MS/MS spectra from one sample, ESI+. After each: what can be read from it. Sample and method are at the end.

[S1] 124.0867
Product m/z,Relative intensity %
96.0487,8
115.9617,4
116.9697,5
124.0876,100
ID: Tentative composition C6H10N3+. This scan alone may not settle the call. Observed at 637 s.

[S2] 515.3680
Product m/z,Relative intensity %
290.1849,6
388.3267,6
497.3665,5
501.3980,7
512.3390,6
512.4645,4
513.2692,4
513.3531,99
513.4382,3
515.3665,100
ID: Tentative composition C30H52NaO5+. This scan alone may not settle the call. Observed at 643 s.

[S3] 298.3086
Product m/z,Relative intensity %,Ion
170.0165,3,
238.2638,6,
256.2628,100,C16H34NO+ (loss of C3H6)
257.2606,10,
298.3079,84,precursor
ID: C19H40NO+; most likely C19H39NO as [M+H]+. No structure assigned. Likely class: Fatty Acyls. This scan alone may not settle the call. (p = 0.92). Observed at 644 s.
Ranked candidates for C19H39NO [M+H]+: Palmitoylisopropylamide, CCCCCCCCCCCCCCCC(=O)NC(C)C 0.30; Hexadecanoic acid propylamide, CCCCCCCCCCCCCCCC(=O)NCCC 0.03; something else 0.67

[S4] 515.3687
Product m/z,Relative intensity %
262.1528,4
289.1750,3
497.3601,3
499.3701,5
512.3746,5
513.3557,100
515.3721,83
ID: Tentative composition C30H52NaO5+. This scan alone may not settle the call. Observed at 639 s.

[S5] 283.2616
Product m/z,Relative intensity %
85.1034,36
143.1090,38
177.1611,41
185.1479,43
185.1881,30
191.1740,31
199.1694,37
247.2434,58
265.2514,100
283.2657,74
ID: Precursor loses H2O to 265.2514. Observed at 634 s.

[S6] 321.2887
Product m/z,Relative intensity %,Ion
121.0652,8,C8H9O+
123.0918,8,C7H11N2+
136.1017,8,
136.9326,8,
151.1156,11,
161.1293,8,
248.8147,10,
303.2757,72,C20H35N2+ (loss of H2O)
304.2775,23,
321.2895,100,precursor
ID: Tentative composition C20H37N2O+. (p = 0.72). Observed at 650 s.
Ranked candidates for C20H36N2O [M+H]+: 17-(1H-imidazol-2-yl)heptadec-9-en-7-ol, CCCCCCC(O)CC=CCCCCCCCc1ncc[nH]1 0.09; 1-(1H-imidazol-2-yl)heptadec-11-en-8-ol, CCCCCC=CCCC(O)CCCCCCCc1ncc[nH]1 0.05; something else 0.86

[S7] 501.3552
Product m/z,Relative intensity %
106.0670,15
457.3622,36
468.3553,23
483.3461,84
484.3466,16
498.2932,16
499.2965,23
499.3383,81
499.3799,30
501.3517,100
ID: Tentative composition C31H49O5+. This scan alone may not settle the call. Observed at 638 s.

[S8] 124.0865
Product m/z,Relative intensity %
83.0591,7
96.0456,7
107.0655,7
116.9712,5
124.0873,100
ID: Tentative composition C6H10N3+. Observed at 634 s.

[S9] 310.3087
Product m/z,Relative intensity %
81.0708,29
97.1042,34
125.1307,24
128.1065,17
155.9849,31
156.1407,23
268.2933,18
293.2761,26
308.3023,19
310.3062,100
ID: Fragments with one fitting formula: 125.1307 C9H17+, 81.0708 C6H9+. Observed at 639 s.

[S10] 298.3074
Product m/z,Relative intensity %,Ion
81.0695,4,
111.1208,4,
165.0865,4,
254.2005,4,
256.2611,100,C16H34NO+ (loss of C3H6)
257.2671,22,
258.2762,5,C16H36NO+ (loss of C3H4)
283.2604,4,
286.1729,4,
298.3083,99,precursor
ID: C19H40NO+; most likely C19H39NO as [M+H]+. No structure assigned. Likely class: Fatty Acyls. This scan alone may not settle the call. (p = 0.92). Observed at 643 s.
Ranked candidates for C19H39NO [M+H]+: Palmitoylisopropylamide, CCCCCCCCCCCCCCCC(=O)NC(C)C 0.30; Hexadecanoic acid propylamide, CCCCCCCCCCCCCCCC(=O)NCCC 0.03; something else 0.67

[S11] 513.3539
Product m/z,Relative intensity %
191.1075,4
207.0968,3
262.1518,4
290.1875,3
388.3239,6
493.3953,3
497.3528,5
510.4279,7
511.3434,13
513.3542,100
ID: Tentative composition C30H50NaO5+. This scan alone may not settle the call. Observed at 641 s.

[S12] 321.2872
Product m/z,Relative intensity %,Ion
81.0714,7,
123.0917,11,C7H11N2+
124.0966,7,
136.0988,6,
149.1073,6,C9H13N2+
247.2216,12,
303.2769,99,C20H35N2+ (loss of H2O)
304.2798,25,
319.2592,7,
321.2894,100,precursor
ID: Tentative composition C20H37N2O+. This scan alone may not settle the call. (p = 0.77). Observed at 640 s.

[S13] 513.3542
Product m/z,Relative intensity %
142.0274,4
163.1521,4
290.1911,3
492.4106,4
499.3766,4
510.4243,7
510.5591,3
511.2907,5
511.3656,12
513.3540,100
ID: Tentative composition C30H50NaO5+. This scan alone may not settle the call. Observed at 638 s.

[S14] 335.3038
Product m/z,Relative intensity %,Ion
139.0864,8,C7H11N2O+
152.0955,2,
173.1383,2,
205.1640,2,
215.2280,1,
296.1456,1,
317.2933,15,C21H37N2+ (loss of H2O)
318.2968,5,
333.2807,3,
335.3043,100,precursor
ID: Tentative composition C21H39N2O+. This scan alone may not settle the call. (p = 0.73). Observed at 642 s.

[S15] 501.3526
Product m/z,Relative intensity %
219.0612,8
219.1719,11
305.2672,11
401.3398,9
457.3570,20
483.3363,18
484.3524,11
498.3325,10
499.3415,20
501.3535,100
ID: No annotation. Observed at 641 s.

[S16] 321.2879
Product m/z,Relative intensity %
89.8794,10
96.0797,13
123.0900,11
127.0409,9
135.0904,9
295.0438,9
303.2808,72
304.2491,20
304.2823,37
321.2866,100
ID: Tentative composition C20H37N2O+. Observed at 649 s.

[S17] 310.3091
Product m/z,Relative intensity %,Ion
83.0855,17,C6H11+
95.0846,20,C7H11+
97.1005,23,C7H13+
123.1136,13,
125.1322,14,C9H17+
135.1176,16,C10H15+
163.1431,16,
247.2377,28,
265.2500,23,C18H33O+ (loss of C2H7N)
310.3097,100,precursor
ID: Composition C20H40NO+; not identified further. (p = 0.92). Observed at 635 s.

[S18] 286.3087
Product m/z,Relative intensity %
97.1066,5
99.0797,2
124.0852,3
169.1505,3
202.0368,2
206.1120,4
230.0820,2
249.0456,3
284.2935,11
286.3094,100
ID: Tentative composition C18H40NO+. Observed at 639 s.

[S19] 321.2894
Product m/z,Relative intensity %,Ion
83.0854,6,C6H11+
123.0902,16,C7H11N2+
124.0963,7,
177.1405,9,
258.1637,8,
288.2576,9,
303.2768,100,C20H35N2+ (loss of H2O)
304.2806,19,
307.1688,7,
321.2872,87,precursor
ID: Tentative composition C20H37N2O+. This scan alone may not settle the call. (p = 0.77). Observed at 641 s.

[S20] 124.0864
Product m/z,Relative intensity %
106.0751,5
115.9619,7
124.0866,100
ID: Composition C6H10N3+; not identified further. This scan alone may not settle the call. Observed at 636 s.

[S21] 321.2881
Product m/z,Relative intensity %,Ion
122.0821,13,
123.0935,11,
241.2167,5,
265.2430,7,
278.1448,5,
283.2616,7,
303.2759,57,C20H35N2+ (loss of H2O)
304.2787,22,
305.2571,6,C19H33N2O+ (loss of CH4)
321.2914,100,precursor
ID: Tentative composition C20H37N2O+. This scan alone may not settle the call. (p = 0.76). Observed at 638 s.

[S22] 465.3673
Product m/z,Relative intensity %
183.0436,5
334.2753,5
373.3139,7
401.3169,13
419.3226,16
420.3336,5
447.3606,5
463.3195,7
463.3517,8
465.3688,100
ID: Tentative composition C30H50NaO2+. Another ion of the same compound would help confirm this. Observed at 650 s.

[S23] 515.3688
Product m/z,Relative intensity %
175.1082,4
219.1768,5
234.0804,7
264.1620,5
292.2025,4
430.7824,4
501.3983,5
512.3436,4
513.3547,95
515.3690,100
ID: Tentative composition C30H52NaO5+. This scan alone may not settle the call. Observed at 648 s.

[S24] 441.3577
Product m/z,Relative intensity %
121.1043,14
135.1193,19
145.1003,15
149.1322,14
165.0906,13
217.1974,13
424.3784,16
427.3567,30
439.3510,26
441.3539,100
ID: Fragments with one fitting formula: 149.1322 C11H17+, 145.1003 C11H13+. Observed at 642 s.

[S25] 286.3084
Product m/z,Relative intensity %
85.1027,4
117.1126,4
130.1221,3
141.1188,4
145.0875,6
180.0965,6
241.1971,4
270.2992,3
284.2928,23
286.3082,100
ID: Tentative composition C18H40NO+. Observed at 636 s.

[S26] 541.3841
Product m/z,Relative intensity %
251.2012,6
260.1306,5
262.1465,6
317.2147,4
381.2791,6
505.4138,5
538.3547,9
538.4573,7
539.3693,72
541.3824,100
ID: Tentative composition C34H53O5+. This scan alone may not settle the call. Observed at 640 s.

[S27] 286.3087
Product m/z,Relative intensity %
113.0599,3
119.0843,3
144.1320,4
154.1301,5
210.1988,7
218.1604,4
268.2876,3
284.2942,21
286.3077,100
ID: Tentative composition C18H40NO+. Observed at 636 s.

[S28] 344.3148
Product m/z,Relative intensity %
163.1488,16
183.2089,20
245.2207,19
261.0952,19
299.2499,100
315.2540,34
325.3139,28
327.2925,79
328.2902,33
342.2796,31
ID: Tentative composition C20H42NO3+. Much of the strong signal is not assigned to this ion. Observed at 646 s.

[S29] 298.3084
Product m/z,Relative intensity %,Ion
84.0803,3,
256.2622,100,C16H34NO+ (loss of C3H6)
257.2663,12,
298.3088,70,precursor
ID: C19H40NO+; most likely C19H39NO as [M+H]+. No structure assigned. Likely class: Fatty Acyls. This scan alone may not settle the call. (p = 0.92). Observed at 645 s.
Ranked candidates for C19H39NO [M+H]+: Palmitoylisopropylamide, CCCCCCCCCCCCCCCC(=O)NC(C)C 0.30; Hexadecanoic acid propylamide, CCCCCCCCCCCCCCCC(=O)NCCC 0.03; something else 0.67

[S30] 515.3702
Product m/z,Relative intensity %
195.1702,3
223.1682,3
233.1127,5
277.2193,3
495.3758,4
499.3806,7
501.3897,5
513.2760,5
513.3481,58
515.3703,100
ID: Tentative composition C30H52NaO5+. This scan alone may not settle the call. Observed at 651 s.

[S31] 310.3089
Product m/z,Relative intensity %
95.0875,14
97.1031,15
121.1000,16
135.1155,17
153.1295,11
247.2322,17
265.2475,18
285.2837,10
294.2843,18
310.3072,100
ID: Tentative composition C20H40NO+. This scan alone may not settle the call. Observed at 638 s.

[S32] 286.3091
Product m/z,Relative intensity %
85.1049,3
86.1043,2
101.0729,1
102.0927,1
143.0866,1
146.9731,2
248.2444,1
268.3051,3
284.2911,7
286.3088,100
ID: Tentative composition C18H40NO+. Observed at 637 s.

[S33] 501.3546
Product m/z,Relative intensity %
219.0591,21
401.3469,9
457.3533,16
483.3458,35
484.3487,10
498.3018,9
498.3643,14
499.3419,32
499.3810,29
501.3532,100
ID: Tentative composition C31H49O5+. This scan alone may not settle the call. Observed at 640 s.

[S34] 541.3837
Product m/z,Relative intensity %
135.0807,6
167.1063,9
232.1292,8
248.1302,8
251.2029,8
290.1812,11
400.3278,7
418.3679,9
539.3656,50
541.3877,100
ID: Tentative composition C34H53O5+. This scan alone may not settle the call. Observed at 647 s.

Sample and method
Sample origin: Mus musculus
Acquired on: maXis
Study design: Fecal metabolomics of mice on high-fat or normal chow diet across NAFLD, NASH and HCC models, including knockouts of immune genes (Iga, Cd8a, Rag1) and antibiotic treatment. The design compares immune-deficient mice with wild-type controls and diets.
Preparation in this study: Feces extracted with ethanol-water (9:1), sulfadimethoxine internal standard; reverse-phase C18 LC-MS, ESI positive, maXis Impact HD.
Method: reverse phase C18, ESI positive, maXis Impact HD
Material: feces
Time: 5 months
Extract: ethanol-water (9:1)
Strain: FVB
Antibiotics: none
Health: FVB, NASH driven HCC
Treatment: high-fat diet
Study: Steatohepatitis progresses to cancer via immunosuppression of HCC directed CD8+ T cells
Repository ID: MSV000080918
